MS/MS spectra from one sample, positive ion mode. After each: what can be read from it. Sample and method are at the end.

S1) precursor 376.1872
strong (>30%): 261.1393 [C18H17N2+] 244.0960 [C14H14NO3+] 180.1109 180.0997 86.0982
medium (5-30%): 358.1073 312.2013 263.1078 [C18H15O2+] 245.0911 [C13H13N2O3+] 227.1048 [C13H13N3O+•] 213.1221 202.1029 199.1073 [C9H15N2O3+] 197.1339 [C15H17+] 183.0712 181.0946 175.0851 169.1366 159.0671 [C10H9NO+•] 159.0582 153.0508 [C3H9N2O5+] 148.0522 144.1053 144.0926 [C11H12+•] 134.0915 134.0634 130.0661 [C9H8N+] 124.0836 119.0517 116.0764 84.0425 72.0817 [C4H10N+] 70.0675 69.0725 68.0540 56.0548
Best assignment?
Tentative composition C19H26N3O5+. A better scan would help confirm this. (p = 0.62). Eluted at 150 s.
Possible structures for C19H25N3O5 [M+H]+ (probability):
Pro-Tyr-Pro, O=C(NC(Cc1ccc(O)cc1)C(=O)N1CCCC1C(=O)O)C1CCCN1: 25%
Tyr-Pro-Pro, NC(Cc1ccc(O)cc1)C(=O)N1CCCC1C(=O)N1CCCC1C(=O)O: 3%
none of these: 72%

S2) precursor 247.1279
strong (>30%): 201.1265 141.1050 132.1011 [C6H14NO2+] 88.0391 [C3H6NO2+] 86.0969 [C5H12N+] 72.0827 60.0465
medium (5-30%): 229.0730 219.1094 212.0923 [C10H14NO4+ (H2O + NH3 lost)] 201.0969 187.1098 183.1193 169.0879 166.0877 165.0983 160.0957 159.0884 158.0633 155.1180 [C8H15N2O+ (C2H4O4 lost)] 142.0551 139.0044 138.0950 130.0673 118.0870 [C5H12NO2+] 113.1083 [C6H13N2+] 110.0233 [C5H4NO2+] 102.0507 98.0952 85.0436 73.0665 70.0298 [C3H4NO+] 69.0721 55.0556
weak (<5%): 187.0896 118.0960
What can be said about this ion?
C10H19N2O5+; most likely C10H18N2O5 as [M+H]+. No structure assigned. A better scan would help confirm this. (p = 0.92). Eluted at 152 s.
Possible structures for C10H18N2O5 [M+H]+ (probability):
beta-Aspartylleucine, CC(C)CC(NC(=O)CC(N)C(=O)O)C(=O)O: 38%
Asp-Ile, CCC(C)C(NC(=O)C(N)CC(=O)O)C(=O)O: 3%
none of these: 59%

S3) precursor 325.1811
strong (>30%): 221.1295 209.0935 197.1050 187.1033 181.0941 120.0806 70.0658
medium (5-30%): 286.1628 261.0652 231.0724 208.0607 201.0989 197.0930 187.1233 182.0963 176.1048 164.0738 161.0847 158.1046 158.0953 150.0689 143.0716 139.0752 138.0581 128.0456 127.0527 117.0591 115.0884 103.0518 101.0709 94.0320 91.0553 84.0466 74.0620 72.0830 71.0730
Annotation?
Low-mass fragments fit 120.0806 C8H10N+, 101.0709 C4H9N2O+, 91.0553 C7H7+, 70.0658 C4H8N+. Possible markers: 120.0806 (phenylalanine immonium), 70.0658 (proline immonium). Eluted at 152 s.

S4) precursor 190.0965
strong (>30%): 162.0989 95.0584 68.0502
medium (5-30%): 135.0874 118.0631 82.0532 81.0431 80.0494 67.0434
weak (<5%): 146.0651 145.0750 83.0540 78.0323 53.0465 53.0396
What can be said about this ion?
Tentative composition C10H12N3O+. This spectrum alone may not be enough to confirm it. Eluted at 153 s.

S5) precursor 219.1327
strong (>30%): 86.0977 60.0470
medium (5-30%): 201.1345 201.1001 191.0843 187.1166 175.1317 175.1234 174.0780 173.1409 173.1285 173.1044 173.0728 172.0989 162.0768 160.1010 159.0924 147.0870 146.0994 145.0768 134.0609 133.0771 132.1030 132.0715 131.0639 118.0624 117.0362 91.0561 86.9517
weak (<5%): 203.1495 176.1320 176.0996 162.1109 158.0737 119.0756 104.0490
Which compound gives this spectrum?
Tentative composition C9H19N2O4+. Eluted at 153 s.

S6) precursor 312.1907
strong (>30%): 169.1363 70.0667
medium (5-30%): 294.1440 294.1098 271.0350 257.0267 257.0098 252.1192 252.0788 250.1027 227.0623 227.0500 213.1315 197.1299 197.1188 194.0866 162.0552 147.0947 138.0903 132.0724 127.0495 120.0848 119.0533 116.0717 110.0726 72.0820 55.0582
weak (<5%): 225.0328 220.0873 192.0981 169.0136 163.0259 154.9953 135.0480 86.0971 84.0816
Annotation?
C15H26N3O4+; most likely C15H25N3O4 as [M+H]+. No structure assigned. Some main peaks are unassigned, so the spectrum may be mixed. Eluted at 153 s.

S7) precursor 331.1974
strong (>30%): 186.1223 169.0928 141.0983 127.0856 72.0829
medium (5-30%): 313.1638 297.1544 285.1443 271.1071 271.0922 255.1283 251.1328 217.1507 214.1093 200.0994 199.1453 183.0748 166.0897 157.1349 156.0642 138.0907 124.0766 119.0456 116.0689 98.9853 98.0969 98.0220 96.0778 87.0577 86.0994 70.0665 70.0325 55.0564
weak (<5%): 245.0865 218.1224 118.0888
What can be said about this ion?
Composition C14H27N4O5+; not identified further. A better scan would help confirm this. Eluted at 155 s.

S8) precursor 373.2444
strong (>30%): 260.1609 [C11H22N3O4+] 199.1808 [C11H23N2O+] 147.0766 [C5H11N2O3+] 130.0492 [C5H8NO3+] 86.0974 [C5H12N+]
medium (5-30%): 269.0013 243.1333 [C11H19N2O4+] 227.1748 [C12H23N2O2+] 84.0456 [C4H6NO+] 69.0715
weak (<5%): 373.2475 [C17H33N4O5+ (precursor)] 252.9647 242.1505 226.1117 173.0912 131.1174 101.0727
What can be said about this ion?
[M+H]+ of C17H32N4O5; a weak lead is Ile-Ile-Gln, CCC(C)C(N)C(=O)NC(C(=O)NC(CCC(N)=O)C(=O)O)C(C)CC or something close to it. Likely class: Polypeptides. (p = 0.52). Eluted at 155 s.
Possible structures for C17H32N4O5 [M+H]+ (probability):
Leu-Leu-Gln, CC(C)CC(N)C(=O)NC(CC(C)C)C(=O)NC(CCC(N)=O)C(=O)O: 12%
Ile-Ile-Gln, CCC(C)C(N)C(=O)NC(C(=O)NC(CCC(N)=O)C(=O)O)C(C)CC: 9%
Leu-Ile-Gln, CCC(C)C(NC(=O)C(N)CC(C)C)C(=O)NC(CCC(N)=O)C(=O)O: 8%
Ile-Leu-Gln, CCC(C)C(N)C(=O)NC(CC(C)C)C(=O)NC(CCC(N)=O)C(=O)O: 7%
none of these: 64%

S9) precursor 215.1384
strong (>30%): 70.0655 [C4H8N+]
medium (5-30%): 197.0702 171.0873 169.1326 169.0735 [C8H11NO3+•] 144.0796 115.0488 113.0635 86.0983 85.0399 [C3H5N2O+] 56.0535
weak (<5%): 215.1397 [C10H19N2O3+ (precursor)] 154.0644 141.1062 141.0931 141.0626 128.0511 109.0053 103.0518 91.0567 86.0538 82.9797 77.0391 69.0714 68.0550
Best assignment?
C10H19N2O3+; most likely C10H18N2O3 as [M+H]+. No structure assigned. A better scan would help confirm this. (p = 0.91). Eluted at 156 s.

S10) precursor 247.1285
strong (>30%): 201.1224 [C9H17N2O3+ (CH2O2 lost)] 86.0974 [C5H12N+] 74.0252
medium (5-30%): 184.0929 155.1177 [C8H15N2O+ (C2H4O4 lost)] 132.1013 [C6H14NO2+] 88.0386 [C3H6NO2+] 72.0844 70.0302 69.0717
weak (<5%): 229.1212 201.0956 183.1110 158.0650 128.1053 117.0532
What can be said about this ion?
[M+H]+ of C10H18N2O5; a weak lead is aspartylleucine, CC(C)CC(NC(=O)C(N)CC(=O)O)C(=O)O or something close to it. Likely class: Carboxylic acids and derivatives. A better scan would help confirm this. (p = 0.61). Eluted at 156 s.
Possible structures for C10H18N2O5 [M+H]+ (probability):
aspartylleucine, CC(C)CC(NC(=O)C(N)CC(=O)O)C(=O)O: 61%
Asp-Ile, CCC(C)C(NC(=O)C(N)CC(=O)O)C(=O)O: 7%
none of these: 32%

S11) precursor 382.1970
strong (>30%): 173.1281 [C8H17N2O2+]
medium (5-30%): 382.1920 364.1422 237.1115 [C13H17O4+] 221.1315 [C17H17+] 220.0986 [C12H14NO3+] 201.1208 182.0772 [C4H12N3O5+] 136.0736 128.1042 120.0772 [C3H10N3O2+] 110.0709 [C5H8N3+] 96.0467 74.0607 [C3H8NO+] 72.0830
weak (<5%): 337.2254 322.1184 302.1237 281.1346 265.1144 263.0721 249.1274 225.1267 221.1205 189.0781 188.1052 181.1029 178.0741 176.1056 174.0901 165.0533 155.1164 128.0978 101.0703 [C4H9N2O+] 84.0448 55.0577
Identity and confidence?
C18H28N3O6+; most likely C18H27N3O6 as [M+H]+. No structure assigned. (p = 0.74). Eluted at 156 s.
Possible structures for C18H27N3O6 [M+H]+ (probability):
Thr-Val-Tyr, CC(C)C(NC(=O)C(N)C(C)O)C(=O)NC(Cc1ccc(O)cc1)C(=O)O: 20%
Val-Thr-Tyr, CC(C)C(N)C(=O)NC(C(=O)NC(Cc1ccc(O)cc1)C(=O)O)C(C)O: 8%
Ser-Ile-Tyr, CCC(C)C(NC(=O)C(N)CO)C(=O)NC(Cc1ccc(O)cc1)C(=O)O: 4%
Ser-Leu-Tyr, CC(C)CC(NC(=O)C(N)CO)C(=O)NC(Cc1ccc(O)cc1)C(=O)O: 4%
none of these: 64%

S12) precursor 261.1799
strong (>30%): 129.1019 [C6H13N2O+] 84.0818 [C5H10N+]
medium (5-30%): 243.0759 215.0869 213.0747 198.1230 197.1272 197.1033 197.0726 187.0953 173.0716 169.0750 169.0157 167.0752 154.0706 152.0671 148.0745 147.1157 144.0729 131.0015 130.0864 [C6H12NO2+] 115.0439 92.0459 86.0987 84.0447 [C4H6NO+] 74.0614 72.0799 [C4H10N+] 67.0534 [C5H7+] 56.9723 56.0506 [C3H6N+]
weak (<5%): 244.1629 130.0745 110.0674 103.0537 [C8H7+] 96.9924 [C4HO3+] 70.0672
Identity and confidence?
C12H25N2O4+; most likely C12H24N2O4 as [M+H]+. No structure assigned. Likely class: Carboxylic acids and derivatives. (p = 0.82). Eluted at 157 s.
Possible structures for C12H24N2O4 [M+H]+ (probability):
NCCCCC(NC(=O)CCCCCO)C(=O)O (in silico): 11%
none of these: 89%

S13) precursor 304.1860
strong (>30%): 159.1122 [C7H15N2O2+] 72.0829
medium (5-30%): 187.1047 114.0923 [C6H12NO+] 87.0569 60.0474 55.0574
weak (<5%): 286.1568 217.1503 118.0873 96.0812 86.0983
What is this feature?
Tentative composition C13H26N3O5+. This ion alone may not settle the call. (p = 0.78). Eluted at 158 s.

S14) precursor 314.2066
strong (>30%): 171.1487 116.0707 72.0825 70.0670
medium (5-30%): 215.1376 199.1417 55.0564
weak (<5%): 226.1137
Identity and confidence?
Tentative composition C15H28N3O4+. This ion alone may not settle the call. Some main peaks are unassigned, so the spectrum may be mixed. Eluted at 158 s.

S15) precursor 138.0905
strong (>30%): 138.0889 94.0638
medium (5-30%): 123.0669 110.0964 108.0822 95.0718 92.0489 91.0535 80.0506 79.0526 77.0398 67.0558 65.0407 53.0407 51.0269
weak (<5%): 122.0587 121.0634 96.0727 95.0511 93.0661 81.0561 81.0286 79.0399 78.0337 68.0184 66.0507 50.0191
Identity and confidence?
Mass differences fit CO to 110.0964, C2H6O to 92.0489. Low-mass fragments fit 110.0964 C7H12N+, 92.0489 C6H6N+, 80.0506 C5H6N+. Eluted at 159 s.

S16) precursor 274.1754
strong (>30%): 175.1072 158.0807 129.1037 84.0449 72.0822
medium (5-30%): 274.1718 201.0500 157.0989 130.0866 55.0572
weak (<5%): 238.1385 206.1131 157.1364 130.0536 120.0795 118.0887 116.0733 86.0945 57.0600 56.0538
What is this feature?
Composition C12H24N3O4+; not identified further. A better scan would help confirm this. Eluted at 159 s.

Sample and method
Source given for the study: vinegar
Instrument: Agilent 5977B,  TripleTOF5600
Sample metadata: material: commercial vinegar
Dataset: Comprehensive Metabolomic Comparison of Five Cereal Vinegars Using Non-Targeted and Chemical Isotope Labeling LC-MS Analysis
Keywords: GC-MS, LC-MS
Accession: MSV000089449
